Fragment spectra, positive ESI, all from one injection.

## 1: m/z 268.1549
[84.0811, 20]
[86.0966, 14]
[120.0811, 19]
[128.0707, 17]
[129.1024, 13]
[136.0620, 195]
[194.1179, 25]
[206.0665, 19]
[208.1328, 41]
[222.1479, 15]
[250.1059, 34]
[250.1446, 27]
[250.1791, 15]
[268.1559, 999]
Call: Ion formula probably C14H22NO4+. This scan alone may not settle the call. Retention time: 0.7 min.

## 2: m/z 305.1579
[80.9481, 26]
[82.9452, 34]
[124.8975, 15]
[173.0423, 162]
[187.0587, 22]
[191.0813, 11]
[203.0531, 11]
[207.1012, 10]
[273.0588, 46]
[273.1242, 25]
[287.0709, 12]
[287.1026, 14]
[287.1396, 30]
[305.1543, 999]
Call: Formula: undetermined. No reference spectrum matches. Retention time: 0.8 min.

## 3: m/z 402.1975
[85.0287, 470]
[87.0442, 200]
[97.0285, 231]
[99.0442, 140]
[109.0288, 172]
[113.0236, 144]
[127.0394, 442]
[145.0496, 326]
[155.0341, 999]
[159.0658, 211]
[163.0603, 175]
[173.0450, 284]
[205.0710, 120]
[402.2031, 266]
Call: Ion formula probably C15H32NO11+. Confidence 0.56. Retention time: 0.8 min.
Peak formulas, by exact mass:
- 85.0287 = C4H5O2+
- 87.0442 = C4H7O2+
- 97.0285 = C5H5O2+
- 99.0442 = C5H7O2+
- 109.0288 = C6H5O2+
- 113.0236 = C5H5O3+
- 127.0394 = C6H7O3+
- 145.0496 = C6H9O4+
- 155.0341 = C7H7O4+
- 159.0658 = C7H11O4+
- 163.0603 = C6H11O5+
- 173.0450 = C7H9O5+
- 205.0710 = C8H13O6+

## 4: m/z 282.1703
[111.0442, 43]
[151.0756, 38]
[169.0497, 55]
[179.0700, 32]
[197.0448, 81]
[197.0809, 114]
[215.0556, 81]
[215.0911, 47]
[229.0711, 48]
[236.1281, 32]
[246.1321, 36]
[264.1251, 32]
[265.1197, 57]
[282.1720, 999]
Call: Neutral losses: C2H6O to 236.1281. Small ions: 169.0497 C8H9O4+, 151.0756 C9H11O2+, 111.0442 C6H7O2+. Formula: undetermined. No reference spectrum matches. Retention time: 1.6 min.

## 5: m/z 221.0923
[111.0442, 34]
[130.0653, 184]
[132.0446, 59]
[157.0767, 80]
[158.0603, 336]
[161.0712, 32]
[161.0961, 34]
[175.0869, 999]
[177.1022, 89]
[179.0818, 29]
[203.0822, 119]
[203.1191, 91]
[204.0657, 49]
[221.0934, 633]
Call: [M+H]+ of C11H12N2O3; best candidate, uncertain: Oxindolylalanine, NC(CC1C(=O)Nc2ccccc21)C(=O)O. Confidence 0.62. Retention time: 1.7 min.
Peak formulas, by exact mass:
- 130.0653 = C9H8N+
- 132.0446 = C8H6NO+
- 157.0767 = C10H9N2+
- 158.0603 = C10H8NO+
- 175.0869 = C10H11N2O+
- 177.1022 = C10H13N2O+
- 203.0822 = C11H11N2O2+
- 204.0657 = C11H10NO3+
- 221.0934 = C11H13N2O3+ (precursor)
Possible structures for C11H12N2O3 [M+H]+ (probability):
- Oxindolylalanine, NC(CC1C(=O)Nc2ccccc21)C(=O)O (0.62)
- O=C(O)C1CC2c3ccccc3NOC2N1 (0.04)
- 2-(3-amino-2-oxo-3,4-dihydro-1H-quinolin-4-yl)acetic acid, NC1C(=O)Nc2ccccc2C1CC(=O)O (0.04)
- O=C(O)C1CC2(O)c3ccccc3NC2N1 (0.03)
- other (0.27)

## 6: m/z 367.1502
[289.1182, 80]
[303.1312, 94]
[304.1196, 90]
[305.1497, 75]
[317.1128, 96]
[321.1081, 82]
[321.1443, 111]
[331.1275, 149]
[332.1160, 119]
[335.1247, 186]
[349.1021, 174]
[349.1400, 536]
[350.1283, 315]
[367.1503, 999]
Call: The ion is C17H23N2O7+. This scan alone may not settle the call. Confidence 0.95. Retention time: 2.5 min.
Peak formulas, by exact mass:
- 289.1182 = C15H17N2O4+
- 303.1312 = C13H21NO7+•
- 305.1497 = C16H21N2O4+
- 317.1128 = C16H17N2O5+
- 321.1081 = C15H17N2O6+
- 321.1443 = C16H21N2O5+
- 335.1247 = C16H19N2O6+
- 349.1400 = C17H21N2O6+
- 367.1503 = C17H23N2O7+ (precursor)

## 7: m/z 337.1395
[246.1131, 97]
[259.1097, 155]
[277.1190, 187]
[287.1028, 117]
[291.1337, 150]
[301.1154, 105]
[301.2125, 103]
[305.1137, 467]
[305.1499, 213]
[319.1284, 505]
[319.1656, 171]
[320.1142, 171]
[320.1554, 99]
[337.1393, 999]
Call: Ion formula probably C16H21N2O6+. Confidence 0.76. Retention time: 3.2 min.
Peak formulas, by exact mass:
- 246.1131 = C14H16NO3+
- 277.1190 = C14H17N2O4+
- 287.1028 = C15H15N2O4+
- 291.1337 = C15H19N2O4+
- 305.1137 = C15H17N2O5+
- 319.1284 = C16H19N2O5+
- 337.1393 = C16H21N2O6+ (precursor)

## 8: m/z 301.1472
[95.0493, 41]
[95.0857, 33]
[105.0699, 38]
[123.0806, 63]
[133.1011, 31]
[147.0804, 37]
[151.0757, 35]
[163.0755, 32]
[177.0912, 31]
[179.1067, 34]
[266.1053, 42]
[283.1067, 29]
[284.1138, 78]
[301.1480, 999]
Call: Small ions: 151.0757 C9H11O2+, 133.1011 C10H13+, 123.0806 C8H11O+, 105.0699 C8H9+, 95.0857 C7H11+, 95.0493 C6H7O+. Formula: undetermined. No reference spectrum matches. Retention time: 3.2 min.

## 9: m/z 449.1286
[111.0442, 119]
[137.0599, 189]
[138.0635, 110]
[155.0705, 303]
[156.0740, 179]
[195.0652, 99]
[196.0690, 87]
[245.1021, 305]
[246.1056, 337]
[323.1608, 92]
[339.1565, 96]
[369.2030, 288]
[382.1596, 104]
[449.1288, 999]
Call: Small ions: 155.0705 C8H11O3+, 137.0599 C8H9O2+, 111.0442 C6H7O2+. Formula: undetermined. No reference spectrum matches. Retention time: 4.9 min.

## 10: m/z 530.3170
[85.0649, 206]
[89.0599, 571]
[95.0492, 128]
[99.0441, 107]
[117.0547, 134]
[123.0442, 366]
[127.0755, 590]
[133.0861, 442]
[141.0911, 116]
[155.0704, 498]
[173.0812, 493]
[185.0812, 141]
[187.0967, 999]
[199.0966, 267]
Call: Ion C23H48NO12+, likely [M+NH4]+ of C23H44O12; structure open. This scan alone may not settle the call. Confidence 0.76. Retention time: 5.9 min.
Peak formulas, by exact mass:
- 85.0649 = C5H9O+
- 89.0599 = C4H9O2+
- 95.0492 = C6H7O+
- 99.0441 = C5H7O2+
- 117.0547 = C5H9O3+
- 123.0442 = C7H7O2+
- 127.0755 = C7H11O2+
- 133.0861 = C6H13O3+
- 141.0911 = C8H13O2+
- 155.0704 = C8H11O3+
- 173.0812 = C8H13O4+
- 185.0812 = C9H13O4+
- 187.0967 = C9H15O4+
- 199.0966 = C10H15O4+

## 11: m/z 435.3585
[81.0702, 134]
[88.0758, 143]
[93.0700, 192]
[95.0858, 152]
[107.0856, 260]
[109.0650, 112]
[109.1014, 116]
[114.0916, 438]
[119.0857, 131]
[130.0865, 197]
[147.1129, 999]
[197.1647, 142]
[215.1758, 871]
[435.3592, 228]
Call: Ion formula probably C26H47N2O3+. Confidence 0.72. Retention time: 7.3 min.
Peak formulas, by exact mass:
- 81.0702 = C6H9+
- 88.0758 = C4H10NO+
- 93.0700 = C7H9+
- 95.0858 = C7H11+
- 107.0856 = C8H11+
- 109.0650 = C7H9O+
- 109.1014 = C8H13+
- 114.0916 = C6H12NO+
- 119.0857 = C9H11+
- 130.0865 = C6H12NO2+
- 147.1129 = C6H15N2O2+
- 197.1647 = C11H21N2O+
- 215.1758 = C11H23N2O2+
- 435.3592 = C26H47N2O3+ (precursor)

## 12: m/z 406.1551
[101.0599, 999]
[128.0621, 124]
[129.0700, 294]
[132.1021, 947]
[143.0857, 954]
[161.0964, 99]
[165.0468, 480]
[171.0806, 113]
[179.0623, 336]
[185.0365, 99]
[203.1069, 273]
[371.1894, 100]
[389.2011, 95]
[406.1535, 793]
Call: Small ions: 143.0857 C11H11+, 132.1021 C6H14NO2+, 129.0700 C10H9+, 101.0599 C5H9O2+. Formula: undetermined. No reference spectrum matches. Retention time: 7.4 min.

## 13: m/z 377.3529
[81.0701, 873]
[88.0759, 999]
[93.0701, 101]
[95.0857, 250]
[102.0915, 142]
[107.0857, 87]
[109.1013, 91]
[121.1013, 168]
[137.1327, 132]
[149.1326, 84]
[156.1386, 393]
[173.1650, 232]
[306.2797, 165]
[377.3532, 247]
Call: Formula candidates: C24H45N2O+ (91% of fragment height). Top candidate: [M+H]+ of C24H44N2O. Assuming C24H45N2O+: peaks explained: 306.2797 C20H36NO+, 173.1650 C9H21N2O+, 156.1386 C9H18NO+, 149.1326 C11H17+, 137.1327 C10H17+, 121.1013 C9H13+, 109.1013 C8H13+, 107.0857 C8H11+, 102.0915 C5H12NO+, 95.0857 C7H11+, 93.0701 C7H9+, 88.0759 C4H10NO+, 81.0701 C6H9+. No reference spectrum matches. Retention time: 7.5 min.

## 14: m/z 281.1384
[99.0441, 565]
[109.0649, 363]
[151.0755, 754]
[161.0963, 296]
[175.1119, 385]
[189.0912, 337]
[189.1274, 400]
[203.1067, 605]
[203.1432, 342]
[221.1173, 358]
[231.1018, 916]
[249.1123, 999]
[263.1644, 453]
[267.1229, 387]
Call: Ion C15H21O5+, likely [M+H]+ of C15H20O5; structure open. Confidence 0.87. Retention time: 7.9 min.
Peak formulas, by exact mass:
- 99.0441 = C5H7O2+
- 109.0649 = C7H9O+
- 151.0755 = C9H11O2+
- 161.0963 = C11H13O+
- 175.1119 = C12H15O+
- 189.0912 = C12H13O2+
- 189.1274 = C13H17O+
- 203.1067 = C13H15O2+
- 203.1432 = C14H19O+
- 221.1173 = C13H17O3+
- 231.1018 = C14H15O3+
- 249.1123 = C14H17O4+
- 267.1229 = C14H19O5+

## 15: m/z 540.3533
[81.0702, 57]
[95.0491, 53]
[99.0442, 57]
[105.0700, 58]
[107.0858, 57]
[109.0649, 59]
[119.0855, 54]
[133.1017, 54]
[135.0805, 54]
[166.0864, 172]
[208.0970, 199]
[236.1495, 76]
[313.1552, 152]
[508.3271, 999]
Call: Ion formula probably C29H50NO8+. Confidence 0.81. Retention time: 8.2 min.
Peak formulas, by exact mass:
- 81.0702 = C6H9+
- 95.0491 = C6H7O+
- 99.0442 = C5H7O2+
- 105.0700 = C8H9+
- 107.0858 = C8H11+
- 109.0649 = C7H9O+
- 119.0855 = C9H11+
- 133.1017 = C10H13+
- 135.0805 = C9H11O+
- 166.0864 = C9H12NO2+
- 208.0970 = C11H14NO3+
- 236.1495 = C10H22NO5+
- 508.3271 = C28H46NO7+
Possible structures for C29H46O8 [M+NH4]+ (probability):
- CCC(O)C(C)C1OC1CC(C)C=CC=C(C)C1OC(=O)CC(O)CCC(OC(C)=O)C(O)C=CC1C (0.06)
- CCC(O)C(C)C1OC1CC(C)C=CC=C(C)C1OC(=O)CC(O)CCC(O)C(OC(C)=O)C=CC1C (0.04)
- CC(=O)OC1C=CC(C)C(C(C)=CC=CC(C)CC2OC2C(C)C(C)O)OC(=O)CC(O)CCC1(C)O (0.04)
- CCC(O)C(C)C1OC1CC(C)C=CC=C(C)C1CC=CC(OC(C)=O)C(C)(O)CCC(O)CC(=O)O1 (0.03)
- other (0.83)

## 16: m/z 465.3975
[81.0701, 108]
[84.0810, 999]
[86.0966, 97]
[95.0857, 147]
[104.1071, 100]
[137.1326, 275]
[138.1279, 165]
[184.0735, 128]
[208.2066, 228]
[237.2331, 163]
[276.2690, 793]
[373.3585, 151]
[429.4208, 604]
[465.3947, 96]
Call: Neutral losses: HCl to 429.4208. Small ions: 138.1279 C9H16N+, 137.1326 C10H17+, 104.1071 C5H14NO+, 95.0857 C7H11+, 86.0966 C5H12N+, 84.0810 C5H10N+, 81.0701 C6H9+. Formula: undetermined. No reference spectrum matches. Retention time: 8.5 min.

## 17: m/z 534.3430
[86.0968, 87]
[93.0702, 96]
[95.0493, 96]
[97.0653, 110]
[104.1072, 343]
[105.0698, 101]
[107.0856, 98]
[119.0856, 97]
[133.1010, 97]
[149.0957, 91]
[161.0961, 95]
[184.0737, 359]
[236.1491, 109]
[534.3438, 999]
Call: Formula candidates: C30H48NO7+ (95% of fragment height). Assuming C30H48NO7+: main product ions: 236.1491 C10H22NO5+, 161.0961 C11H13O+, 149.0957 C10H13O+, 133.1010 C10H13+, 119.0856 C9H11+, 107.0856 C8H11+, 105.0698 C8H9+, 104.1072 C5H14NO+, 97.0653 C6H9O+, 95.0493 C6H7O+, 93.0702 C7H9+, 86.0968 C5H12N+. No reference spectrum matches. Retention time: 8.7 min.

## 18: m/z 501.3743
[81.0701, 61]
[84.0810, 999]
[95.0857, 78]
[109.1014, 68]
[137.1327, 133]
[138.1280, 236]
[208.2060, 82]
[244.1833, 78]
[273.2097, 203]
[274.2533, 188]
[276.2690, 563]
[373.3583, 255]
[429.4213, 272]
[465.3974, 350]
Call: Neutral losses: HCl to 465.3974. Small ions: 138.1280 C9H16N+, 137.1327 C10H17+, 109.1014 C8H13+, 95.0857 C7H11+, 84.0810 C5H10N+, 81.0701 C6H9+. Formula: undetermined. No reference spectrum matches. Retention time: 8.9 min.

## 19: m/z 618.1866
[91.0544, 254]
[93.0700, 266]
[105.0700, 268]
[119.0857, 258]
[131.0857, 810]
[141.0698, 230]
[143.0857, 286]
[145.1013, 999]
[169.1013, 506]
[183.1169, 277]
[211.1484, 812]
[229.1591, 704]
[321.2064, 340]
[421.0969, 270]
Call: Small ions: 169.1013 C13H13+, 145.1013 C11H13+, 143.0857 C11H11+, 141.0698 C11H9+, 131.0857 C10H11+, 119.0857 C9H11+, 105.0700 C8H9+, 93.0700 C7H9+, 91.0544 C7H7+. Formula candidates: C22H36NO19+ (100% of fragment height). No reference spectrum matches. Retention time: 9.4 min.

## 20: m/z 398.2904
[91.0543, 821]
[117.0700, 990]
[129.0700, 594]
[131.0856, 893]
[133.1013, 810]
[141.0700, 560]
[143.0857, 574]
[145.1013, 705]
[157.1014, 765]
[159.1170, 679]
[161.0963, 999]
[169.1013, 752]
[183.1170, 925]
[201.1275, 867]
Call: Ion C22H40NO5+, likely [M+NH4]+ of C22H36O5; structure open. Confidence 0.80. Retention time: 9.7 min.
Peak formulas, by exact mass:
- 91.0543 = C7H7+
- 117.0700 = C9H9+
- 129.0700 = C10H9+
- 131.0856 = C10H11+
- 133.1013 = C10H13+
- 141.0700 = C11H9+
- 143.0857 = C11H11+
- 145.1013 = C11H13+
- 157.1014 = C12H13+
- 159.1170 = C12H15+
- 161.0963 = C11H13O+
- 169.1013 = C13H13+
- 183.1170 = C14H15+
- 201.1275 = C14H17O+

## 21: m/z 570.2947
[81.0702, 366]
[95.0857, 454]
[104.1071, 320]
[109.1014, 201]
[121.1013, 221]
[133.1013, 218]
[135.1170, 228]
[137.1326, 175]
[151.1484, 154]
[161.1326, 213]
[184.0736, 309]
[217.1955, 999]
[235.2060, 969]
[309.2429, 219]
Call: Small ions: 161.1326 C12H17+, 151.1484 C11H19+, 137.1326 C10H17+, 135.1170 C10H15+, 133.1013 C10H13+, 121.1013 C9H13+, 109.1014 C8H13+, 104.1071 C5H14NO+, 95.0857 C7H11+, 81.0702 C6H9+. Formula candidates: C28H45ClN3O7+ (100% of fragment height). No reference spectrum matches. Retention time: 9.9 min.

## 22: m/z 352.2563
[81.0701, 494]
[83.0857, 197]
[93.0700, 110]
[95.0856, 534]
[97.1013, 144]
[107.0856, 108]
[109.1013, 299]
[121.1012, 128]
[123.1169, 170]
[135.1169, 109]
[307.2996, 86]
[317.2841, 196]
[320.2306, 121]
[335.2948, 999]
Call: Ion C21H35O4+, likely [M+H]+ of C21H34O4; structure open. What was isolated is the M+1 isotope of that ion. Confidence 0.71. Retention time: 10.9 min.

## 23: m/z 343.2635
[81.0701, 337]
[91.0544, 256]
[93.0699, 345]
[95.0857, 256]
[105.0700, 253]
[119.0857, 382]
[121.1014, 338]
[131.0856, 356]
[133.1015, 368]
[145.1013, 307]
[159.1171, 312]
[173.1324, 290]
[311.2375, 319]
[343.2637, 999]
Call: Likely the lipid FA 22:6 methyl ester (C23H34O2, [M+H]+). Confidence 0.74. Retention time: 11.1 min.
Peak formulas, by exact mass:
- 81.0701 = C6H9+
- 91.0544 = C7H7+
- 93.0699 = C7H9+
- 95.0857 = C7H11+
- 105.0700 = C8H9+
- 119.0857 = C9H11+
- 121.1014 = C9H13+
- 131.0856 = C10H11+
- 133.1015 = C10H13+
- 145.1013 = C11H13+
- 159.1171 = C12H15+
- 173.1324 = C13H17+
- 311.2375 = C22H31O+
- 343.2637 = C23H35O2+ (precursor)

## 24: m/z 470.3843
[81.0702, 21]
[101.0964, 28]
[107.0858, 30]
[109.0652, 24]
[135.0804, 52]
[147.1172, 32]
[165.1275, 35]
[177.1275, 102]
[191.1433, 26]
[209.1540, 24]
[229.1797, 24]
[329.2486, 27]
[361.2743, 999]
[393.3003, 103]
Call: Ion formula probably C27H52NO5+. Some main peaks are unassigned, so the spectrum may be mixed. Retention time: 11.2 min.

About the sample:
Source given for the study: Ocean Environmental Samples
Mass spectrometer: Q Exactive
Method: Q Exactive
Dataset: 220420 CCEP2107Colimitation EnvMetabOrbi
Accession: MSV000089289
